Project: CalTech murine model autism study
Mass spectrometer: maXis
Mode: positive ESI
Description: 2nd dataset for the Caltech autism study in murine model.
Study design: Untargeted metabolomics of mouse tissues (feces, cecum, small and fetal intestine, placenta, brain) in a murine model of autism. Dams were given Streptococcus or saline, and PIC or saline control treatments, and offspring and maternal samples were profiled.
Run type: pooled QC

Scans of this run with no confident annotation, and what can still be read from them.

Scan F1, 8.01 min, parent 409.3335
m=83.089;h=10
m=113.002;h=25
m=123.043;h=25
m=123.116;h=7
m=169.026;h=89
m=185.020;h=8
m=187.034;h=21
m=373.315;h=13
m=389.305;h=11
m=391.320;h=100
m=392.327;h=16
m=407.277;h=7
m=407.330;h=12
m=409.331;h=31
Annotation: Unassigned.

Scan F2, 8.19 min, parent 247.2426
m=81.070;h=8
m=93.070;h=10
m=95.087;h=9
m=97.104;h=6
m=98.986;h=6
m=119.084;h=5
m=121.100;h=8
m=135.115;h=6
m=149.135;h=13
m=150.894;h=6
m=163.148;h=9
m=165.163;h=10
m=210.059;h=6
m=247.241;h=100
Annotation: Tentative composition C18H31+.

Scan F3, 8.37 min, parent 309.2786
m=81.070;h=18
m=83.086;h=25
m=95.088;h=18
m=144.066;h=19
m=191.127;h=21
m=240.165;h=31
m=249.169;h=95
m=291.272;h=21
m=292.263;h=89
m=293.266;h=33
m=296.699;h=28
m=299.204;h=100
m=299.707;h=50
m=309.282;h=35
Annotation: Low-mass fragments fit 83.086 C6H11+, 81.070 C6H9+.

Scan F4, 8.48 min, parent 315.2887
m=75.046;h=18
m=97.102;h=20 C7H13+
m=111.117;h=7 C8H15+
m=121.100;h=12
m=125.131;h=8
m=135.116;h=13
m=141.127;h=8 C9H17O+
m=149.059;h=10
m=149.130;h=7
m=181.105;h=7
m=263.234;h=10
m=281.248;h=8 C18H33O2+ loss of CH6O
m=299.258;h=100 C18H35O3+ loss of CH4
m=300.264;h=18
Annotation: Tentative composition C19H39O3+. (p = 0.83).
Candidates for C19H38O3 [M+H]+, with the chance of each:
- methyl 13-hydroxyoctadecanoate, CCCCCC(O)CCCCCCCCCCCC(=O)OC, p=0.06
- 13-hydroxynonadecanoic acid, CCCCCCC(O)CCCCCCCCCCCC(=O)O, p=0.04
- 12-hydroxynonadecanoic acid, CCCCCCCC(O)CCCCCCCCCCC(=O)O, p=0.04
- methyl 3-hydroxyoctadecanoate, CCCCCCCCCCCCCCCC(O)CC(=O)OC, p=0.03
- not listed, p=0.83

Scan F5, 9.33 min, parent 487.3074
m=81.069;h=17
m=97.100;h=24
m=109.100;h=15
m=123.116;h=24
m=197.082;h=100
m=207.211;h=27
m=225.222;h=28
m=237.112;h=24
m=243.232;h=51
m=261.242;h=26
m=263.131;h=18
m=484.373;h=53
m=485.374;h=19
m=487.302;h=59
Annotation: Low-mass fragments fit 123.116 C9H15+.

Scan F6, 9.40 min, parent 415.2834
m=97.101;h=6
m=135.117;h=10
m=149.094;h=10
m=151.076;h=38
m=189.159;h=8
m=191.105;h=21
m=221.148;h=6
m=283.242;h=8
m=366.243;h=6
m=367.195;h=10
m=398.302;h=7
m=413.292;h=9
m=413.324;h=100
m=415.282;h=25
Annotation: Tentative composition C26H39O4+. Some main peaks are unassigned, so the spectrum may be mixed.

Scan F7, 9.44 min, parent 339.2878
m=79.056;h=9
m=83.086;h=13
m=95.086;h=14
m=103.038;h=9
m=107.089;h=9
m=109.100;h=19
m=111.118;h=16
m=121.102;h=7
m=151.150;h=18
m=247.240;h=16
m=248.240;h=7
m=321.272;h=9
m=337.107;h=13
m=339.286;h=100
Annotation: Low-mass fragments fit 95.086 C7H11+, 83.086 C6H11+.

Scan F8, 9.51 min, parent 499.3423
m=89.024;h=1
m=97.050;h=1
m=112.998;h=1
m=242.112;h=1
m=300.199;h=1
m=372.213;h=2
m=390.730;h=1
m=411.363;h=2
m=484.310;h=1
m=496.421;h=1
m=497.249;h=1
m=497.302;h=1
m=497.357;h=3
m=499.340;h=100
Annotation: Low-mass fragments fit 89.024 C3H5O3+.

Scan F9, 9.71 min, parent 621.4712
m=159.105;h=1
m=193.051;h=1
m=307.219;h=2
m=337.234;h=13 C18H34NaO4+
m=338.236;h=4
m=381.301;h=1 C23H41O4+
m=390.293;h=1
m=409.355;h=1
m=564.830;h=1
m=618.381;h=1
m=619.400;h=1
m=619.450;h=1
m=619.525;h=1
m=621.469;h=100 C35H66NaO7+ (precursor)
Annotation: Tentative composition C35H66NaO7+. A better scan would help confirm this. (p = 0.71)

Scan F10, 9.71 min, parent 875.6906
m=428.356;h=3
m=449.338;h=93 C29H46NaO2+
m=450.341;h=29
m=451.344;h=5
m=467.348;h=100 C29H48NaO3+
m=468.353;h=31
m=469.351;h=4
m=490.363;h=4
m=875.687;h=22 C58H92NaO4+ (precursor)
Annotation: Tentative composition C58H92NaO4+. This ion alone may not settle the call. (p = 0.76)

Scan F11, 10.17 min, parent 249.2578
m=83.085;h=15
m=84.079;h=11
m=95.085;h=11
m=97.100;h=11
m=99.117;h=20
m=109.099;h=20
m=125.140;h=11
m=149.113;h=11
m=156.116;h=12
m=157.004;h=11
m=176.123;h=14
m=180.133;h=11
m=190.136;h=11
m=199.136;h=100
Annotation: Low-mass fragments fit 99.117 C7H15+, 95.085 C7H11+, 83.085 C6H11+.

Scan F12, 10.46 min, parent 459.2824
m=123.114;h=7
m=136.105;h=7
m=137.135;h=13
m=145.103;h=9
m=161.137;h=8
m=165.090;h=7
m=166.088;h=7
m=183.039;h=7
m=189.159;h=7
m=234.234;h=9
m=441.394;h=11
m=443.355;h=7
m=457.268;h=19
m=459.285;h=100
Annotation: No confident match or formula.

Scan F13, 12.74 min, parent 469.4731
m=151.049;h=8
m=203.029;h=8
m=204.010;h=8
m=221.143;h=6
m=244.264;h=100 C15H34NO+
m=245.268;h=8
m=258.852;h=5
m=282.980;h=5
m=358.081;h=10
m=369.195;h=6
m=466.492;h=7
m=467.493;h=10
m=467.828;h=8
m=469.473;h=93 C29H61N2O2+ (precursor)
Annotation: Tentative composition C29H61N2O2+. (p = 0.60)
